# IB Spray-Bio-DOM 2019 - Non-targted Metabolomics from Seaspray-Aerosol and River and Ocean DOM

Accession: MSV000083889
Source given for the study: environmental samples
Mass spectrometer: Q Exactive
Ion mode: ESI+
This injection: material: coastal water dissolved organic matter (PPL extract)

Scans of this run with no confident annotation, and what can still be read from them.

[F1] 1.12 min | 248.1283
(248.1276, 1.000) [C14H18NO3+ (precursor)] (230.1191, 0.037) (202.0861, 0.021) [C12H12NO2+] (202.1228, 0.014) [C13H16NO+] (230.0803, 0.014) (188.1068, 0.012) [C12H14NO+] (138.0546, 0.012) [C7H8NO2+] (126.0547, 0.011) [C6H8NO2+] (170.0806, 0.011) [C8H12NO3+] (188.0699, 0.010) [C11H10NO2+] (83.0490, 0.009) [C5H7O+] (156.0653, 0.009) [C7H10NO3+] (188.0910, 0.009) (128.0706, 0.009) [C6H10NO2+] (139.0751, 0.009) [C8H11O2+] (152.0698, 0.008) [C8H10NO2+] (110.0598, 0.008) [C6H8NO+] (95.0489, 0.007) [C6H7O+]
Best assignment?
The ion is C14H18NO3+.
Candidates for C14H17NO3 [M+H]+, with the chance of each: 15% O=C1CC2CCCCC23c2cc(O)oc2CCN13; 85% not listed

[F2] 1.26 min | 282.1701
(282.1703, 1.000) [C15H24NO4+ (precursor)] (236.1282, 0.123) [C13H18NO3+] (264.0842, 0.064) (178.0862, 0.063) [C10H12NO2+] (224.0922, 0.047) [C11H14NO4+] (194.1168, 0.042) [C11H16NO2+] (151.0755, 0.041) [C9H11O2+] (264.1200, 0.034) (149.0965, 0.033) [C10H13O+] (88.0758, 0.027) [C4H10NO+] (236.0915, 0.024) (264.0501, 0.024) (264.1641, 0.023) (218.1176, 0.022) [C13H16NO2+] (218.0817, 0.020) (240.1227, 0.020) [C12H18NO4+] (136.0620, 0.020) (214.1076, 0.019) [C10H16NO4+]
Best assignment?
C15H24NO4+; most likely C15H23NO4 as [M+H]+. No structure assigned.

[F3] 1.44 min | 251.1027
(251.1034, 1.000) [C12H15N2O4+ (precursor)] (233.0935, 0.197) (233.1285, 0.099) (207.1127, 0.072) [C11H15N2O2+] (189.1029, 0.060) [C11H13N2O+] (174.0765, 0.056) [C7H12NO4+] (161.1075, 0.055) [C10H13N2+] (205.0982, 0.038) [C11H13N2O2+] (191.1054, 0.038) (233.0594, 0.033) (159.1165, 0.030) (159.0804, 0.029) [C11H11O+] (145.1015, 0.028) (156.0658, 0.028) [C7H10NO3+] (128.0707, 0.028) [C6H10NO2+] (149.0962, 0.027) [C10H13O+] (163.0753, 0.027) [C10H11O2+] (109.0648, 0.025) [C7H9O+]
What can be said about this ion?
The ion is C12H15N2O4+.
